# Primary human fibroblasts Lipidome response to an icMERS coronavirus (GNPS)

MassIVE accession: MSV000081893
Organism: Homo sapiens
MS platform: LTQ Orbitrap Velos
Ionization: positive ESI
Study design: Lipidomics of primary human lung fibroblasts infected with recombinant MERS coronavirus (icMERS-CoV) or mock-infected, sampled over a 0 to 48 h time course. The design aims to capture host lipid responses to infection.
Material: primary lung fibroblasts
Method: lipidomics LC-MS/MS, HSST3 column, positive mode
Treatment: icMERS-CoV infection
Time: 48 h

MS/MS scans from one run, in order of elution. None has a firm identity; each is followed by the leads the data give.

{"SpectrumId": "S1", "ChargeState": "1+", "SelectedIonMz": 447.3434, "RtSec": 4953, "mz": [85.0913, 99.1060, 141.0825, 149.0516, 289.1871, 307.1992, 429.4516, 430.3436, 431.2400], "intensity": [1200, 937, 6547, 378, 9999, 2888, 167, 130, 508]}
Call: Best ion formula, uncertain: C28H47O4+. A better scan would help confirm this. Much of the strong signal is not assigned to this ion.

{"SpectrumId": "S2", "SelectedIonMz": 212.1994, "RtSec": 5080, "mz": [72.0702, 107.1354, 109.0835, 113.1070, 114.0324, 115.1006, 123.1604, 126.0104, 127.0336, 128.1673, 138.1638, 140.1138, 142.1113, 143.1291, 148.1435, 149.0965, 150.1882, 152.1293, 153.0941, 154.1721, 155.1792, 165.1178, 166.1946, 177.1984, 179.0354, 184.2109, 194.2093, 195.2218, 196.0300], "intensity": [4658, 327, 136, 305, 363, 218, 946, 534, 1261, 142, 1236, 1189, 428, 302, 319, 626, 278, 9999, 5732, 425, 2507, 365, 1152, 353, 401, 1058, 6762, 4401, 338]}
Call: Best ion formula, uncertain: C13H26NO+. A better scan would help confirm this. Much of the strong signal is not assigned to this ion.

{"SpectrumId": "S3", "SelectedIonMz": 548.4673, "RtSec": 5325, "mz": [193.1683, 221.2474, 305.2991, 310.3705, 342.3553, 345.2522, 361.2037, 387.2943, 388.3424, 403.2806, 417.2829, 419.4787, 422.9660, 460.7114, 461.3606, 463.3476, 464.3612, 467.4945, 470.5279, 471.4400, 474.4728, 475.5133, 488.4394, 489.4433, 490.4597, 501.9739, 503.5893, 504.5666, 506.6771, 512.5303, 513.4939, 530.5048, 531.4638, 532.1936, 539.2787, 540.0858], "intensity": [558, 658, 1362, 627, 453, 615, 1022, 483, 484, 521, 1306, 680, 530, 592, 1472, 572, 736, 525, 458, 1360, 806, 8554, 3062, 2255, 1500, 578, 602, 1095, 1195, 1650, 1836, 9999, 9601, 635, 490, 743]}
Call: Fragment formulas: 490.4597 C32H60NO2+, 471.4400 C29H59O4+, 461.3606 C29H49O4+, 388.3424 C22H46NO4+. Best ion formula, uncertain: C34H62NO4+.

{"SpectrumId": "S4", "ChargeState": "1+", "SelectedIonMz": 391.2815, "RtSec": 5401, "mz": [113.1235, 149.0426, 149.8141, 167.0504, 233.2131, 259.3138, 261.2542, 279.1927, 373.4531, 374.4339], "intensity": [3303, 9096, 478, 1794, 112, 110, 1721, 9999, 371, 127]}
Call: Reads as siloxane background ion. (p = 0.95)

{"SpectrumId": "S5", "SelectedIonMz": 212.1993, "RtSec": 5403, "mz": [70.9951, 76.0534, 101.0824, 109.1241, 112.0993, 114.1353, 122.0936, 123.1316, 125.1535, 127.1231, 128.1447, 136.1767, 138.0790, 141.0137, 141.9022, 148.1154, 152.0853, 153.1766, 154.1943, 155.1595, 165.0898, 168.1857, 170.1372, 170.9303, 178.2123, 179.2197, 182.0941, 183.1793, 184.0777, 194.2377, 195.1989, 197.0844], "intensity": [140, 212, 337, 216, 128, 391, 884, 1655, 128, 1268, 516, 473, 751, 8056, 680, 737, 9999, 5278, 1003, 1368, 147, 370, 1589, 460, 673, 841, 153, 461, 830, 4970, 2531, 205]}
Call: Best ion formula, uncertain: C13H26NO+. A better scan would help confirm this. Much of the strong signal is not assigned to this ion.

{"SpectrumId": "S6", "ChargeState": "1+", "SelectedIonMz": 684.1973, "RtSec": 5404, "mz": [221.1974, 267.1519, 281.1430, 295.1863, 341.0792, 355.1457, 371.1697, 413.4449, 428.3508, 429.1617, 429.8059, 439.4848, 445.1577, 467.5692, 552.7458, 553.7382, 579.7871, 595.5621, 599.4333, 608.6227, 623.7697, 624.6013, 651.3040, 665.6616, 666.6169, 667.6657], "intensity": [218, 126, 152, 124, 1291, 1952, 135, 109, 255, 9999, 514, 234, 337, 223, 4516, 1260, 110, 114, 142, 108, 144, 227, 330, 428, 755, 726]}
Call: Reads as siloxane background ion. A better scan would help confirm this. (p = 0.93)
